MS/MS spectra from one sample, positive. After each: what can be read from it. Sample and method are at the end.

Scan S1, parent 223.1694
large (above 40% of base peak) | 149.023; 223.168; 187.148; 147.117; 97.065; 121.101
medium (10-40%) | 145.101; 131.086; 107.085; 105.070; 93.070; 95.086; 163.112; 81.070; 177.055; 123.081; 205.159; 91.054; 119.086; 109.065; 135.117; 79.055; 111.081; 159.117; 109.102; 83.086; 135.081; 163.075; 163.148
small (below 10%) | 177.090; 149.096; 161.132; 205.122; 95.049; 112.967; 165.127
Composition C14H23O2+; not identified further. Retention time: 9.2 min.

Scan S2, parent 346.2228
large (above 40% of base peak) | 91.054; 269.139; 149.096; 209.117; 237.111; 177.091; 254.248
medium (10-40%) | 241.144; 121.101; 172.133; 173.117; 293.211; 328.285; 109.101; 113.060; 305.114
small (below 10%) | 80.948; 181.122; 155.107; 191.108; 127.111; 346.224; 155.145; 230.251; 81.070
Tentative composition C17H32NO6+. Retention time: 9.4 min.

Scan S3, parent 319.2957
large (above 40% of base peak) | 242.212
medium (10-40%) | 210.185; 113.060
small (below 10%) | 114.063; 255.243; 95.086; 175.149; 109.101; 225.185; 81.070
Tentative composition C17H39N2O3+. Another ion of the same compound would help confirm this. Retention time: 9.4 min.

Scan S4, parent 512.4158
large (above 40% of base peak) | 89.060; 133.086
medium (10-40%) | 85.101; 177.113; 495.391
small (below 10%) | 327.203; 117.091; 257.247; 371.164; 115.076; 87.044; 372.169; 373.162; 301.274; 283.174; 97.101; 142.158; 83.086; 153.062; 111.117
[M+NH4]+ of C26H54O8; a weak lead is Dodecylheptaglycol, CCCCCCCCCCCCOCCOCCOCCOCCOCCOCCOCCO or something close to it. Likely class: Organooxygen compounds. Retention time: 9.4 min.
Ranked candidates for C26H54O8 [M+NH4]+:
- 0.70 Dodecylheptaglycol, CCCCCCCCCCCCOCCOCCOCCOCCOCCOCCOCCO
- 0.30 not listed

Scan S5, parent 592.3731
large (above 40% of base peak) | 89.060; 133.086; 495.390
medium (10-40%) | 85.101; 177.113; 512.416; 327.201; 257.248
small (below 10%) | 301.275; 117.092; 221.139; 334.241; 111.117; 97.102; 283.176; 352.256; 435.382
[M+NH4]+ of C26H54O11S; a weak lead is CCCCCCCCCCCCOCCOCCOCCOCCOCCOCCOCCOS(=O)(=O)O or something close to it. Likely class: Organic sulfuric acids and derivatives. Retention time: 9.4 min.
Ranked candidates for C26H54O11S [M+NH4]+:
- 0.57 CCCCCCCCCCCCOCCOCCOCCOCCOCCOCCOCCOS(=O)(=O)O
- 0.43 not listed

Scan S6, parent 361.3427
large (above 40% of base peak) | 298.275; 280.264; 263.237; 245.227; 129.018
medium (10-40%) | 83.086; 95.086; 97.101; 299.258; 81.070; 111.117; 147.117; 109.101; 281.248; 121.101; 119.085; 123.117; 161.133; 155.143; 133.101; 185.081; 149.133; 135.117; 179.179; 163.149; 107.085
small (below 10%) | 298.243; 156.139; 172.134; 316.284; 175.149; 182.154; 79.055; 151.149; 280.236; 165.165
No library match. Formula candidates: C20H45N2O3+, score 0.25. By mass alone: 129.018 C5H5O4+, 95.086 C7H11+, 83.086 C6H11+. Retention time: 9.5 min.

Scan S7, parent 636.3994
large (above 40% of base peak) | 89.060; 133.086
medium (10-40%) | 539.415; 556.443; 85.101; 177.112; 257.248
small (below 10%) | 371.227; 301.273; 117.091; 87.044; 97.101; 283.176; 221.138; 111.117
Likely CCCCCCCCCCCCOCCOCCOCCOCCOCCOCCOCCOCCOS(=O)(=O)O or a close isomer (C28H58O12S, [M+NH4]+). Likely class: Organic sulfuric acids and derivatives. Retention time: 9.5 min.
Ranked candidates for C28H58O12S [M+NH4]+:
- 0.72 CCCCCCCCCCCCOCCOCCOCCOCCOCCOCCOCCOCCOS(=O)(=O)O
- 0.28 not listed

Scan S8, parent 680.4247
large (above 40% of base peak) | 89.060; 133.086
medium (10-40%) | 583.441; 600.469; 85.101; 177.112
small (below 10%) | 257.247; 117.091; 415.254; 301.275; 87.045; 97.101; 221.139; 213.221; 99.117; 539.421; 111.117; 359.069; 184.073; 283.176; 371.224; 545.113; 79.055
[M+NH4]+ of C30H62O13S; a weak lead is CCCCCCCCCCCCOCCOCCOCCOCCOCCOCCOCCOCCOCCOS(=O)(=O)O or something close to it. Likely class: Organic sulfuric acids and derivatives. Retention time: 9.6 min.
Ranked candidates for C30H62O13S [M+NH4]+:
- 0.54 CCCCCCCCCCCCOCCOCCOCCOCCOCCOCCOCCOCCOCCOS(=O)(=O)O
- 0.46 not listed

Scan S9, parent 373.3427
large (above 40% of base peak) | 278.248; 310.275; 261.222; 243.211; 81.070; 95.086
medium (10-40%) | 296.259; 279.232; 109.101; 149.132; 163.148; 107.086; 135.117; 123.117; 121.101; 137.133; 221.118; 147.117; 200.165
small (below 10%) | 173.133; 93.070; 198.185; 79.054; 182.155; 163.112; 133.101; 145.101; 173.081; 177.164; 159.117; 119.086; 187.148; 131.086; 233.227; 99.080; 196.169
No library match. Formula candidates: C21H45N2O3+, score 0.42. By mass alone: 109.101 C8H13+, 95.086 C7H11+, 81.070 C6H9+. Retention time: 9.6 min.

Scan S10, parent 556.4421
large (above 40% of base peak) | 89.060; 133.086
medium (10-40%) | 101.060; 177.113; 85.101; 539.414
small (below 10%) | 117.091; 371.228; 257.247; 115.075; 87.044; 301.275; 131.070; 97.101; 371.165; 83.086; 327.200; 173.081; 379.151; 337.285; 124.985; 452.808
[M+NH4]+ of C28H58O9; a weak lead is Octaethylene glycol monododecyl ether, CCCCCCCCCCCCOCCOCCOCCOCCOCCOCCOCCOCCO or something close to it. Retention time: 9.6 min.
Ranked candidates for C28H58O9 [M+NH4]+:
- 0.56 Octaethylene glycol monododecyl ether, CCCCCCCCCCCCOCCOCCOCCOCCOCCOCCOCCOCCO
- 0.44 not listed

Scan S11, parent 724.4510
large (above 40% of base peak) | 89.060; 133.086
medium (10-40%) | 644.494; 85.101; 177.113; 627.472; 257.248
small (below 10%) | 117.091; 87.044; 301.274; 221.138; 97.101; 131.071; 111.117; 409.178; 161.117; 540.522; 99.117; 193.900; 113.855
[M+NH4]+ of C32H66O14S; a weak lead is CCCCCCCCCCCCOCCOCCOCCOCCOCCOCCOCCOCCOCCOCCOS(=O)(=O)O or something close to it. Likely class: Organic sulfuric acids and derivatives. Retention time: 9.6 min.
Ranked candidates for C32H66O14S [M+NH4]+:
- 0.66 CCCCCCCCCCCCOCCOCCOCCOCCOCCOCCOCCOCCOCCOCCOS(=O)(=O)O
- 0.34 not listed

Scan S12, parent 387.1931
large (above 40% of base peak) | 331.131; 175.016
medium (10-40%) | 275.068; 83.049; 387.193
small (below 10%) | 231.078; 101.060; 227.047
Tentative composition C21H27N2O5+. This scan alone may not settle the call. Retention time: 9.7 min.

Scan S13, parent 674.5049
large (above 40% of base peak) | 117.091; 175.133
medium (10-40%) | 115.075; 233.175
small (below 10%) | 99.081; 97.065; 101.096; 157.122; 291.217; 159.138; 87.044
[M+NH4]+ of C33H68O12, probably PPG (11), CC(O)COC(C)COC(C)COC(C)COC(C)COC(C)COC(C)COC(C)COC(C)COC(C)COC(C)CO. Likely class: Organooxygen compounds. Retention time: 9.7 min.
Ranked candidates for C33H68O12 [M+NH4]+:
- 0.71 PPG (11), CC(O)COC(C)COC(C)COC(C)COC(C)COC(C)COC(C)COC(C)COC(C)COC(C)COC(C)CO
- 0.29 not listed

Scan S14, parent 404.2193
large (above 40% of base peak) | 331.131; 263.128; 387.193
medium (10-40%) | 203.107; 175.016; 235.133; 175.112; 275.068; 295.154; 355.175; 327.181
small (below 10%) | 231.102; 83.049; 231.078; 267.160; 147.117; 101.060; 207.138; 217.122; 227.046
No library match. Formula candidates: C24H31NNaO3+, score 0.15. Losses from the precursor: NH3 to 387.193. By mass alone: 147.117 C11H15+, 83.049 C5H7O+. Retention time: 9.7 min.

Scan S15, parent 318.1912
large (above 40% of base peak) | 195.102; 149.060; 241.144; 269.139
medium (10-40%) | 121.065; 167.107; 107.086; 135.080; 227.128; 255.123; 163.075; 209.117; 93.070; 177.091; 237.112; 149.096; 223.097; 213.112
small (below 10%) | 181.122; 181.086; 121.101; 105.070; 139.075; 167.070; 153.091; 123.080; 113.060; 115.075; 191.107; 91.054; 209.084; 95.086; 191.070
C15H28NO6+; most likely C15H24O6 as [M+NH4]+. No structure assigned. Retention time: 9.7 min.

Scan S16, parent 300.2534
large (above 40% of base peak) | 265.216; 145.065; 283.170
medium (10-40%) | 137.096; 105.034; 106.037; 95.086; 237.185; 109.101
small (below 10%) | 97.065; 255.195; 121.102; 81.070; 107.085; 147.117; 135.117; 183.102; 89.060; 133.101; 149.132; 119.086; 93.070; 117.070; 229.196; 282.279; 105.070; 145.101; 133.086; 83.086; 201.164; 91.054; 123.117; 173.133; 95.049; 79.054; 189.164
C17H34NO3+; most likely C17H30O3 as [M+NH4]+. No structure assigned. Retention time: 9.7 min.

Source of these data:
Source given for the study: environmental samples
Mass spectrometer: Q Exactive
Study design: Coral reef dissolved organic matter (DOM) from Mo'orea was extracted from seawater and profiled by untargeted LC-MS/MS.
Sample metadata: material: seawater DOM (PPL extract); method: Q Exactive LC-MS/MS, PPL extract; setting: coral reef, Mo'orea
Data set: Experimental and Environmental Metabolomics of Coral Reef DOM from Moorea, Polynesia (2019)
